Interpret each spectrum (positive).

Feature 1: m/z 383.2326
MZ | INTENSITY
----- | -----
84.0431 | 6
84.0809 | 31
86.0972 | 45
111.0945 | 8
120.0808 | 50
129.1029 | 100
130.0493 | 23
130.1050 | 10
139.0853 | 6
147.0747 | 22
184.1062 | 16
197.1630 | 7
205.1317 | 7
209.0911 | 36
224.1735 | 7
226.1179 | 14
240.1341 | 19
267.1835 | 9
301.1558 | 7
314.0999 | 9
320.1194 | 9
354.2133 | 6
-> Low-mass fragments fit 130.0493 C5H8NO3+, 84.0809 C5H10N+. No formula scored well. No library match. Retention 135 s.

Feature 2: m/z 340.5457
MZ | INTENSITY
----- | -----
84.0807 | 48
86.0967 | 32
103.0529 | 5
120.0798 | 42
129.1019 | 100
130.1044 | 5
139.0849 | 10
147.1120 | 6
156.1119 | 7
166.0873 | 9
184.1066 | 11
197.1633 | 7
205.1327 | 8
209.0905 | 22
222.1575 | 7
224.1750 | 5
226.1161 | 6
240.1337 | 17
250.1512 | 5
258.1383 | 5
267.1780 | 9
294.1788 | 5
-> Low-mass fragments fit 86.0967 C5H12N+, 84.0807 C5H10N+. No formula scored well. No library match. Retention 141 s.

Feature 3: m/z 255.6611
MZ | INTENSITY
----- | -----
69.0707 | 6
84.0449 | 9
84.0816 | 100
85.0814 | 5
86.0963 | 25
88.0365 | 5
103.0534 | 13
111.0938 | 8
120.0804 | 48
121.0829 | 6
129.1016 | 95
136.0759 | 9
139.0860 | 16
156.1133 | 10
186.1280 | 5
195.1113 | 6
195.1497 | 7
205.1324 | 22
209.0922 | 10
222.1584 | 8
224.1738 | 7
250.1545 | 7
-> No formula scored well. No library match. Retention 141 s.

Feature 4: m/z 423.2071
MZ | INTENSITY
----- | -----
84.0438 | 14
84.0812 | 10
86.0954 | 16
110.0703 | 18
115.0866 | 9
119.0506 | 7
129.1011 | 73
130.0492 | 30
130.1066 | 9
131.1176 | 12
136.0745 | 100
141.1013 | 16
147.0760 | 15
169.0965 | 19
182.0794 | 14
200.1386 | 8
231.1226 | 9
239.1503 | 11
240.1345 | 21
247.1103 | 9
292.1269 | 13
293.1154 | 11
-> Low-mass fragments fit 169.0965 C8H13N2O2+, 147.0760 C5H11N2O3+, 131.1176 C6H15N2O+, 130.0492 C5H8NO3+, 115.0866 C5H11N2O+, 84.0438 C4H6NO+. No formula scored well. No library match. Retention 144 s.

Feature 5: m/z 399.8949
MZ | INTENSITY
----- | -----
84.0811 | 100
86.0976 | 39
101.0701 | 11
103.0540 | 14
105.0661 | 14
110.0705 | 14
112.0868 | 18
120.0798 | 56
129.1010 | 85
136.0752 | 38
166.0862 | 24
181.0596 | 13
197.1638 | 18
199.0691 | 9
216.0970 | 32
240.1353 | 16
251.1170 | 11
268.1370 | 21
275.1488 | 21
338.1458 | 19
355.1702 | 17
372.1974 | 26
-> Low-mass fragments fit 166.0862 C9H12NO2+, 136.0752 C8H10NO+, 112.0868 C5H10N3+, 105.0661 C3H9N2O2+, 103.0540 C8H7+, 84.0811 C5H10N+. No formula scored well. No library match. Retention 146 s.

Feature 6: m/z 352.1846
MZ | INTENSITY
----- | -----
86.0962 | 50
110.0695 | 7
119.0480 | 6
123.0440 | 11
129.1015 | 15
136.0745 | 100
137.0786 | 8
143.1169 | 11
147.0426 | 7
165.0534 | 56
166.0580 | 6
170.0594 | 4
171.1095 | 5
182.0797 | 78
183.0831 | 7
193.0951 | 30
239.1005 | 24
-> Low-mass fragments fit 123.0440 C7H7O2+, 86.0962 C5H12N+. No formula scored well. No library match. Retention 149 s.

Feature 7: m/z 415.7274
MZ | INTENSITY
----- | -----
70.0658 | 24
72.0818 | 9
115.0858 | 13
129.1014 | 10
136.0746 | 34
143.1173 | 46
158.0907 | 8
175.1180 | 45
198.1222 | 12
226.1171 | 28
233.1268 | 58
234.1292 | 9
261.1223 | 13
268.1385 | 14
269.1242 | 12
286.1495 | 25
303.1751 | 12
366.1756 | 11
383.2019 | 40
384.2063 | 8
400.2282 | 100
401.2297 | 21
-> Low-mass fragments fit 143.1173 C7H15N2O+. No formula scored well. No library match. Retention 150 s.

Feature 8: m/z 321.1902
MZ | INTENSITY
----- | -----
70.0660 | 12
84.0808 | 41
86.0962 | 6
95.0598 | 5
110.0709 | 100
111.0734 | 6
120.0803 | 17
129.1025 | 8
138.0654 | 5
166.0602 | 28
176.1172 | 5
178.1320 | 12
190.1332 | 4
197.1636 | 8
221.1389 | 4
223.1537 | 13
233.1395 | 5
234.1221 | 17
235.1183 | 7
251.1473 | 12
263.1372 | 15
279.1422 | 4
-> Low-mass fragments fit 110.0709 C5H8N3+, 95.0598 C5H7N2+, 86.0962 C5H12N+, 84.0808 C5H10N+. No formula scored well. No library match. Retention 150 s.

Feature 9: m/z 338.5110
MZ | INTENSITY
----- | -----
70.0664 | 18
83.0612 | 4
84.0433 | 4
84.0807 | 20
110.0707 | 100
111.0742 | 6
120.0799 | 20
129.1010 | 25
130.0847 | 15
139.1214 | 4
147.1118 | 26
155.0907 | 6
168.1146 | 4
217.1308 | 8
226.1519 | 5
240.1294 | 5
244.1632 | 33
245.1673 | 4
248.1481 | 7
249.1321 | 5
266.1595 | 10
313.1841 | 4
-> Low-mass fragments fit 110.0707 C5H8N3+, 84.0807 C5H10N+. No formula scored well. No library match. Retention 154 s.

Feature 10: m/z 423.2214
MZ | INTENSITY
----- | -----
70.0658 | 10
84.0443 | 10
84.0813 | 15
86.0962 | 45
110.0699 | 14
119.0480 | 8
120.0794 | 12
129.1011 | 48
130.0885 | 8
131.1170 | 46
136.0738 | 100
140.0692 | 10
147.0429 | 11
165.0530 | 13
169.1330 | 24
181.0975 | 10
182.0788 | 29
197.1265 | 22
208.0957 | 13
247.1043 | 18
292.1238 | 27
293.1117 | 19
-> Low-mass fragments fit 169.1330 C9H17N2O+, 86.0962 C5H12N+, 84.0443 C4H6NO+. No formula scored well. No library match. Retention 154 s.

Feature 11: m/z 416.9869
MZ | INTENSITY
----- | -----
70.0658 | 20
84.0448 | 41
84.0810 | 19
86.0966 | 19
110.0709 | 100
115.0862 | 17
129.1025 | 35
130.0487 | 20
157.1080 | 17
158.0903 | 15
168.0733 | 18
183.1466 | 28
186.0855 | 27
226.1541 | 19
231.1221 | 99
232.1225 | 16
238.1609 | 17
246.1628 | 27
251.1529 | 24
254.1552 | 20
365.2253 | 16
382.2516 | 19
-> Low-mass fragments fit 157.1080 C6H13N4O+, 115.0862 C5H11N2O+, 110.0709 C5H8N3+, 86.0966 C5H12N+, 84.0810 C5H10N+. No formula scored well. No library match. Retention 154 s.

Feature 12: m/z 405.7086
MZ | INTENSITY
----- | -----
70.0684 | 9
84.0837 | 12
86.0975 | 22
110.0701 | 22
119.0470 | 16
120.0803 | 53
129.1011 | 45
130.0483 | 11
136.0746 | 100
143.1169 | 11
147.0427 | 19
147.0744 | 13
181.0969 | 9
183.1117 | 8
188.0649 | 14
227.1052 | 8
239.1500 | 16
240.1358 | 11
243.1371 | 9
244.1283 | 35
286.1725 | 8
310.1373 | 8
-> No formula scored well. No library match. Retention 155 s.

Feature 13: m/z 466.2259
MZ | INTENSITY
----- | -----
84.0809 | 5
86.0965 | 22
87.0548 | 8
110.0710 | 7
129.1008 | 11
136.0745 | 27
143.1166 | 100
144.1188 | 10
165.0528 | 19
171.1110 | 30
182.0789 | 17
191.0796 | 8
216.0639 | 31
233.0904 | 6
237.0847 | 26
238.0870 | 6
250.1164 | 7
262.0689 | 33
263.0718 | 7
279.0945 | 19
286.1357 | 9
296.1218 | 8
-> Low-mass fragments fit 110.0710 C5H8N3+, 87.0548 C3H7N2O+, 86.0965 C5H12N+, 84.0809 C5H10N+. No formula scored well. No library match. Retention 162 s.

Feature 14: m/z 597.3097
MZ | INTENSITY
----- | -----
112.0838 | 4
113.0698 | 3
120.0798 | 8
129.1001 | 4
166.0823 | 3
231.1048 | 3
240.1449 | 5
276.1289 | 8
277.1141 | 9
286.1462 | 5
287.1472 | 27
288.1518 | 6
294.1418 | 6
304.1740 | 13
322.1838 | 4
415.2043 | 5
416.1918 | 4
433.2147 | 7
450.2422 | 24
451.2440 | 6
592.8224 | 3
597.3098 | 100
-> No formula scored well. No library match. Retention 162 s.

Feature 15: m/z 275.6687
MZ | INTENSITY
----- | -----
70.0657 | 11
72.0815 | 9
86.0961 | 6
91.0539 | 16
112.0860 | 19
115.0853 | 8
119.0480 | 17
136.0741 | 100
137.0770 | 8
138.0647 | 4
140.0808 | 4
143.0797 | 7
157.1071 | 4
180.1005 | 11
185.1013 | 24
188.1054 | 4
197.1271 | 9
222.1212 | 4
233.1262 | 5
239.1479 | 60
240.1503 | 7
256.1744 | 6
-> No formula scored well. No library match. Retention 163 s.

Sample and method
Organism or sample type: Mus musculus
Acquired on: impact
Run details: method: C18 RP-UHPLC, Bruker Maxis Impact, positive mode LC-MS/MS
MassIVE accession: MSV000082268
